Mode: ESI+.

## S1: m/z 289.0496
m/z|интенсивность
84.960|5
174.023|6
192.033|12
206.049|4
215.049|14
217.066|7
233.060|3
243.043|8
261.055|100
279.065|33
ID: Neutral losses: CO to 261.055, C2H2O3 to 215.049. Observed at 59 s.

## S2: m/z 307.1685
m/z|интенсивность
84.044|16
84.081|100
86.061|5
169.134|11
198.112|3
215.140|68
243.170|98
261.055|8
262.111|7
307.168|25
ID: Candidate ion formulas, none certain: C13H27N2O4S+ 0.77. Top candidate: [M+H]+ of C13H26N2O4S. Assuming C13H27N2O4S+: assigned ions: 262.111 C11H20NO4S+, 243.170 C12H23N2O3+, 215.140 C10H19N2O3+, 169.134 C9H17N2O+, 86.061 C4H8NO+, 84.081 C5H10N+, 84.044 C4H6NO+. Observed at 60 s.

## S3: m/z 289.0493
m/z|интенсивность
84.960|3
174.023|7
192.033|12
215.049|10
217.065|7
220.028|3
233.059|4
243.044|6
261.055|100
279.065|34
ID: Neutral losses: CO to 261.055, C2H2O3 to 215.049. Observed at 64 s.

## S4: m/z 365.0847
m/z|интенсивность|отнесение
185.042|91|C6H10NaO5+ (C9H8O4 lost)
203.031|20|C9H8NaO4+ (C6H10O5 lost)
203.051|6|
216.910|4|
218.948|4|
295.105|4|
360.054|5|
365.083|100|C15H18NaO9+ precursor
ID: Likely Caffeic acid hexoside, O=C(C=Cc1ccc(O)c(O)c1)OC1OC(CO)C(O)C(O)C1O or a close isomer (C15H18O9, [M+Na]+). Observed at 64 s.
Candidates for C15H18O9 [M+Na]+, with the chance of each: Caffeic acid hexoside, O=C(C=Cc1ccc(O)c(O)c1)OC1OC(CO)C(O)C(O)C1O, p=0.32; Glucocaffeic acid, O=C(O)C=Cc1ccc(OC2OC(CO)C(O)C(O)C2O)c(O)c1, p=0.06; Caffeic acid 3-glucoside, O=C(O)C=Cc1ccc(O)c(OC2OC(CO)C(O)C(O)C2O)c1, p=0.05; O=C(O)C(=Cc1ccc(O)cc1)OC1OC(CO)C(O)C(O)C1O, p=0.04; other, p=0.53

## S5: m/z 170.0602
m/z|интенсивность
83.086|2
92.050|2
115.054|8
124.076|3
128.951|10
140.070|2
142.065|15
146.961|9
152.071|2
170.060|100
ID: The ion is C11H8NO+. Observed at 65 s.

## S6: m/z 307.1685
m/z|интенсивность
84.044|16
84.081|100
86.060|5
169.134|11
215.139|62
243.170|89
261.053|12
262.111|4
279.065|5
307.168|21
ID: Candidate ion formulas, none certain: C13H27N2O4S+ 0.77. Top candidate: [M+H]+ of C13H26N2O4S. Assuming C13H27N2O4S+: assigned ions: 262.111 C11H20NO4S+, 243.170 C12H23N2O3+, 215.139 C10H19N2O3+, 169.134 C9H17N2O+, 86.060 C4H8NO+, 84.081 C5H10N+, 84.044 C4H6NO+. Observed at 65 s.

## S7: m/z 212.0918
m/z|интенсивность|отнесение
151.039|100|C8H7O3+ (C2H7NO lost)
152.071|40|C8H10NO2+ (C2H4O2 lost)
166.086|9|C9H12NO2+ (CH2O2 lost)
194.081|46|C10H12NO3+ (H2O lost)
212.092|4|C10H14NO4+ precursor
ID: C10H14NO4+; most likely C10H13NO4 as [M+H]+. No structure assigned. Observed at 66 s.
Candidates for C10H13NO4 [M+H]+, with the chance of each: Bryonamide B, COc1cc(C(=O)NCCO)ccc1O, p=0.08; COc1ccc(O)cc1C(=O)NCCO (in silico), p=0.03; other, p=0.89

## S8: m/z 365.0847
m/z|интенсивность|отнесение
184.062|3|
185.042|76|C6H10NaO5+ (C9H8O4 lost)
203.032|20|C9H8NaO4+ (C6H10O5 lost)
295.292|3|
363.167|2|
365.084|100|C15H18NaO9+ precursor
ID: C15H18NaO9+; most likely C15H18O9 as [M+Na]+. No structure assigned. Observed at 69 s.
Candidates for C15H18O9 [M+Na]+, with the chance of each: Caffeic acid 3-glucoside, O=C(O)C=Cc1ccc(O)c(OC2OC(CO)C(O)C(O)C2O)c1, p=0.15; Glucocaffeic acid, O=C(O)C=Cc1ccc(OC2OC(CO)C(O)C(O)C2O)c(O)c1, p=0.05; O=C(O)C(=Cc1ccc(O)cc1)OC1OC(CO)C(O)C(O)C1O, p=0.04; other, p=0.76

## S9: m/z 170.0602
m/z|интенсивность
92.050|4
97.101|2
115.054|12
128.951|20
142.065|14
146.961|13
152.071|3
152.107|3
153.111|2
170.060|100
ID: Tentatively Indoleacrylic acid, O=C(O)C=Cc1c[nH]c2ccccc12 (C11H9NO2, [M+H-H2O]+). Observed at 70 s.

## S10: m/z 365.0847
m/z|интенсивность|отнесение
75.050|2|
185.042|66|C6H10NaO5+ (C9H8O4 lost)
203.031|20|C9H8NaO4+ (C6H10O5 lost)
203.049|2|
365.084|100|C15H18NaO9+ precursor
ID: Likely Caffeic acid hexoside, O=C(C=Cc1ccc(O)c(O)c1)OC1OC(CO)C(O)C(O)C1O or a close isomer (C15H18O9, [M+Na]+). Observed at 74 s.
Candidates for C15H18O9 [M+Na]+, with the chance of each: Caffeic acid hexoside, O=C(C=Cc1ccc(O)c(O)c1)OC1OC(CO)C(O)C(O)C1O, p=0.32; Glucocaffeic acid, O=C(O)C=Cc1ccc(OC2OC(CO)C(O)C(O)C2O)c(O)c1, p=0.06; Caffeic acid 3-glucoside, O=C(O)C=Cc1ccc(O)c(OC2OC(CO)C(O)C(O)C2O)c1, p=0.05; O=C(O)C(=Cc1ccc(O)cc1)OC1OC(CO)C(O)C(O)C1O, p=0.04; other, p=0.53

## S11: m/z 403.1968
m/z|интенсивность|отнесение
83.049|5|C5H7O+
93.070|26|C7H9+
121.065|100|C8H9O+
127.075|7|C7H11O2+
149.096|4|C10H13O+
155.106|7|C9H15O2+
159.117|12|C12H15+
187.112|4|C13H15O+
205.122|47|C13H17O2+ (C6H14O7 lost)
223.133|12|C13H19O3+ (C6H12O6 lost)
ID: C19H31O9+; most likely C19H30O9 as [M+H]+. No structure assigned. Observed at 79 s.

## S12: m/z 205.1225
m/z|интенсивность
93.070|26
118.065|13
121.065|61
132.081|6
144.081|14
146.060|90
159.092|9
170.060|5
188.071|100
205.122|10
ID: The ion is C13H17O2+. This scan alone may not settle the call. Some main peaks are unassigned, so the spectrum may be mixed. Observed at 80 s.

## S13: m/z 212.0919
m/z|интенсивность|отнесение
151.039|4|C8H7O3+ (C2H7NO lost)
152.071|91|C8H10NO2+ (C2H4O2 lost)
166.086|15|C9H12NO2+ (CH2O2 lost)
194.081|100|C10H12NO3+ (H2O lost)
212.092|4|C10H14NO4+ precursor
ID: C10H14NO4+; most likely C10H13NO4 as [M+H]+. No structure assigned. Observed at 81 s.

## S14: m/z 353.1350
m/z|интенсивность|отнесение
229.097|10|C13H13N2O2+ (C3H8O5 lost)
243.113|32|C14H15N2O2+ (C2H6O5 lost)
244.098|7|C14H14NO3+ (C2H7NO4 lost)
271.108|100|C15H15N2O3+ (CH6O4 lost)
290.102|33|C15H16NO5+ (CH5NO2 lost)
299.103|19|C16H15N2O4+ (3 H2O lost)
306.097|15|C15H16NO6+ (CH5NO lost)
317.113|21|C16H17N2O5+ (2 H2O lost)
335.123|15|C16H19N2O6+ (H2O lost)
336.107|12|C16H18NO7+ (NH3 lost)
ID: C16H21N2O7+; most likely C16H20N2O7 as [M+H]+. No structure assigned. Observed at 82 s.

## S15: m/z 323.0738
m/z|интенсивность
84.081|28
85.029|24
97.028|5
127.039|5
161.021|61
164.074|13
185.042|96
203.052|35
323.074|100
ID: Neutral losses: C6H10O5 to 161.021. By mass alone: 97.028 C5H5O2+, 85.029 C4H5O2+, 84.081 C5H10N+. Observed at 84 s.

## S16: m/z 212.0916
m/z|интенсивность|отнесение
152.071|92|C8H10NO2+ (C2H4O2 lost)
166.086|16|C9H12NO2+ (CH2O2 lost)
194.081|100|C10H12NO3+ (H2O lost)
212.092|5|C10H14NO4+ precursor
ID: C10H14NO4+; most likely C10H13NO4 as [M+H]+. No structure assigned. Observed at 86 s.

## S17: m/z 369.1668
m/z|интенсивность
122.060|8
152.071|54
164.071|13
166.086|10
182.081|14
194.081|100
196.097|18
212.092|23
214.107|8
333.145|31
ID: Neutral losses: 2 H2O to 333.145, C8H13NO5 to 166.086. By mass alone: 152.071 C8H10NO2+, 122.060 C7H8NO+. Candidate ion formulas, none certain: C17H25N2O7+ 0.13. Observed at 88 s.

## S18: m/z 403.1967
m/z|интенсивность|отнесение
83.049|5|C5H7O+
93.070|27|C7H9+
121.065|100|C8H9O+
127.075|7|C7H11O2+
149.096|4|C10H13O+
155.107|7|C9H15O2+
159.117|12|C12H15+
187.112|5|C13H15O+
205.122|50|C13H17O2+ (C6H14O7 lost)
223.133|14|C13H19O3+ (C6H12O6 lost)
ID: C19H31O9+; most likely C19H30O9 as [M+H]+. No structure assigned. Observed at 90 s.

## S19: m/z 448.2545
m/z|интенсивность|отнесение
93.070|15|C7H9+
121.065|95|C8H9O+
127.075|4|
139.075|4|
155.106|13|C9H15O2+
159.117|12|C12H15+
187.112|9|C13H15O+
205.122|100|C13H17O2+
223.133|50|C13H19O3+
241.144|9|C13H21O4+
ID: Tentative composition C21H38NO9+. Observed at 90 s.

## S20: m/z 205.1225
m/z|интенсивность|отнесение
91.054|6|C7H7+ (C6H10O2 lost)
93.070|43|C7H9+ (C6H8O2 lost)
121.065|100|C8H9O+ (C5H8O lost)
144.081|3|
146.060|18|
159.117|5|C12H15+ (CH2O2 lost)
188.071|19|
205.122|15|C13H17O2+ precursor
ID: The ion is C13H17O2+. This scan alone may not settle the call. Observed at 91 s.

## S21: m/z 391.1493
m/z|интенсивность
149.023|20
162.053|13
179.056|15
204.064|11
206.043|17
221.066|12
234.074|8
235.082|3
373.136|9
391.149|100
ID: Candidate ion formulas, none certain: C15H29NaO8P+ 0.70; C19H23N2O7+ 0.29. Top candidate: [M+Na]+ of C15H29O8P. Observed at 92 s.

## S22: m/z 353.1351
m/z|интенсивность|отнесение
243.113|25|C14H15N2O2+ (C2H6O5 lost)
271.108|100|C15H15N2O3+ (CH6O4 lost)
272.092|31|C15H14NO4+ (CH7NO3 lost)
290.102|98|C15H16NO5+ (CH5NO2 lost)
299.103|23|C16H15N2O4+ (3 H2O lost)
300.085|15|
317.113|22|C16H17N2O5+ (2 H2O lost)
318.097|19|C16H16NO6+ (H2O + NH3 lost)
335.124|20|C16H19N2O6+ (H2O lost)
336.108|30|C16H18NO7+ (NH3 lost)
ID: C16H21N2O7+; most likely C16H20N2O7 as [M+H]+. No structure assigned. Observed at 93 s.

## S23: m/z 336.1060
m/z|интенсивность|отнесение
174.092|9|C11H12NO+ (C5H6O6 lost)
214.086|9|C13H12NO2+ (C3H6O5 lost)
244.097|12|C14H14NO3+ (C2H4O4 lost)
246.077|15|C13H12NO4+ (C3H6O3 lost)
259.083|5|
260.092|20|C14H14NO4+ (C2H4O3 lost)
272.114|7|
290.102|100|C15H16NO5+ (CH2O2 lost)
306.096|18|
336.108|5|C16H18NO7+ precursor
ID: C16H18NO7+; most likely C16H17NO7 as [M+H]+. No structure assigned. Observed at 93 s.
Candidates for C16H17NO7 [M+H]+, with the chance of each: Salfredin A7, CC(C(=O)O)C1Cc2c(cc3c(c2O)CN(C(C)C(=O)O)C3=O)O1, p=0.13; CCN1C(=O)c2c(cc3c(c2O)OCO3)C2=CC(O)C(O)C(O)C21, p=0.03; other, p=0.84

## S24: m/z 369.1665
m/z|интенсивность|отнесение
110.060|4|C6H8NO+
136.076|12|C8H10NO+
152.071|15|C8H10NO2+
164.071|100|C9H10NO2+
182.081|89|C9H12NO3+ (C8H13NO4 lost)
194.081|29|C10H12NO3+ (C7H13NO4 lost)
196.097|5|C10H14NO3+ (C7H11NO4 lost)
212.091|6|C10H14NO4+ (C7H11NO3 lost)
271.107|6|C15H15N2O3+ (C2H10O4 lost)
333.145|11|C17H21N2O5+ (2 H2O lost)
ID: Tentative composition C17H25N2O7+. This ion alone may not settle the call. Observed at 94 s.

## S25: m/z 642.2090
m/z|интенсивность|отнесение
76.022|40|C2H6NS+
116.016|14|C4H6NOS+
144.011|10|C5H6NO2S+
162.022|68|C5H8NO3S+
179.048|100|
233.059|35|
271.108|11|
287.101|9|
308.091|89|
335.124|17|
ID: Tentative composition C26H36N5O12S+. Likely class: Carboxylic acids and derivatives. Observed at 94 s.

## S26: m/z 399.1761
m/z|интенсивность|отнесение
152.071|20|C8H10NO2+
166.087|8|C9H12NO2+
182.081|31|C9H12NO3+
194.081|100|C10H12NO3+
212.092|72|C10H14NO4+ (C8H13NO4 lost)
243.113|4|
271.107|14|C15H15N2O3+ (C3H12O5 lost)
299.102|4|
317.113|5|C16H17N2O5+ (C2H10O3 lost)
363.155|11|C18H23N2O6+ (2 H2O lost)
ID: Tentative composition C18H27N2O8+. Observed at 95 s.

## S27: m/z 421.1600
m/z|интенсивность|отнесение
179.056|6|C6H11O6+
205.070|6|C8H13O6+
206.043|49|C8H9NNaO4+
208.058|14|C8H11NNaO4+
221.066|18|C8H13O7+
222.074|17|C9H13NNaO4+ (C9H13NO4 lost)
234.073|20|C10H13NNaO4+ (C8H13NO4 lost)
341.111|6|
403.147|9|C18H24N2NaO7+ (H2O lost)
421.158|100|C18H26N2NaO8+ precursor
ID: Tentative composition C18H26N2NaO8+. Observed at 96 s.

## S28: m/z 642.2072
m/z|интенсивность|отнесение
76.022|37|C2H6NS+
116.016|8|C4H6NOS+
130.050|7|C5H8NO3+
144.011|7|C5H6NO2S+
162.022|55|C5H8NO3S+
179.049|100|
233.060|27|
245.092|7|
308.091|82|
335.124|9|
ID: Tentative composition C26H36N5O12S+. Likely class: Carboxylic acids and derivatives. Observed at 100 s.

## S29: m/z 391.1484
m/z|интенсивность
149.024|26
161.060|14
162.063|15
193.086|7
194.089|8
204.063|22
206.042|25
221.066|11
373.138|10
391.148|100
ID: Neutral losses: H2O to 373.138. Observed at 104 s.

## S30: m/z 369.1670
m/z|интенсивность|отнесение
110.060|6|C6H8NO+
136.076|12|C8H10NO+
164.071|100|C9H10NO2+
182.081|80|C9H12NO3+ (C8H13NO4 lost)
ID: Tentative composition C17H25N2O7+. This ion alone may not settle the call. Observed at 104 s.

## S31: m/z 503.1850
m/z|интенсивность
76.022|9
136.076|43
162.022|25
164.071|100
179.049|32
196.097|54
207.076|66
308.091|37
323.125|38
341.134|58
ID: Candidate ion formulas, none certain: C25H31N2O7S+ 0.64. Assuming C25H31N2O7S+: fragments: 341.134 C15H21N2O7+, 323.125 C15H19N2O6+, 308.091 C18H14NO4+, 207.076 C10H11N2O3+, 196.097 C10H14NO3+, 164.071 C9H10NO2+, 162.022 C5H8NO3S+, 136.076 C8H10NO+, 76.022 C2H6NS+. Observed at 105 s.

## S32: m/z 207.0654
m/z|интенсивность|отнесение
85.029|82|C4H5O2+ (C7H6O2 lost)
91.054|30|C7H7+ (C4H4O4 lost)
119.049|67|C8H7O+ (C3H4O3 lost)
123.117|73|
147.044|64|C9H7O2+ (C2H4O2 lost)
149.096|27|
175.039|100|C10H7O3+ (CH4O lost)
189.127|20|
192.041|19|C10H8O4+•
207.065|44|C11H11O4+ precursor
ID: Likely Sinapic acid, COc1cc(C=CC(=O)O)cc(OC)c1O or a close isomer (C11H12O5, [M+H-H2O]+). Observed at 109 s.
Candidates for C11H12O5 [M+H-H2O]+, with the chance of each: Sinapic acid, COc1cc(C=CC(=O)O)cc(OC)c1O, p=0.43; 3-hydroxy-1-(4-hydroxy-3,5-dimethoxyphenyl)prop-2-en-1-one, COc1cc(C(=O)C=CO)cc(OC)c1O, p=0.04; other, p=0.53

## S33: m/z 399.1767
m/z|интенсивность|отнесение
152.071|20|C8H10NO2+
166.086|4|C9H12NO2+
194.081|100|C10H12NO3+
212.092|77|C10H14NO4+ (C8H13NO4 lost)
271.108|11|C15H15N2O3+ (C3H12O5 lost)
ID: C18H27N2O8+; most likely C18H26N2O8 as [M+H]+. No structure assigned. Observed at 110 s.

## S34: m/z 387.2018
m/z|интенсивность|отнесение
81.070|10|C6H9+
85.029|59|C4H5O2+
109.101|13|C8H13+
119.086|5|C9H11+
121.101|6|C9H13+
123.117|100|C9H15+
147.117|12|C11H15+
149.097|7|C10H13O+
189.128|13|C13H17O+ (C6H14O7 lost)
207.138|37|C13H19O2+ (C6H12O6 lost)
ID: C19H31O8+; most likely C19H30O8 as [M+H]+. No structure assigned. Likely class: Prenol lipids. Observed at 113 s.
Candidates for C19H30O8 [M+H]+, with the chance of each: CC(=O)C=C(O)C1=C(C)CC(OC2OC(CO)C(O)C(O)C2O)CC1(C)C, p=0.32; CC(=O)C=CC12OC1(C)CC(OC1OC(CO)C(O)C(O)C1O)CC2(C)C, p=0.11; Citroside A, CC(=O)C=C=C1C(C)(C)CC(O)CC1(C)OC1OC(CO)C(O)C(O)C1O, p=0.04; other, p=0.53

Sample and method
Species: Cucumis melo (melon)
Instrument: Q Exactive
Time: 5 days
Material: leaves
Treatment: Pseudomonas chlororaphis 1606 alone
Project: bacterized leaves
Accession: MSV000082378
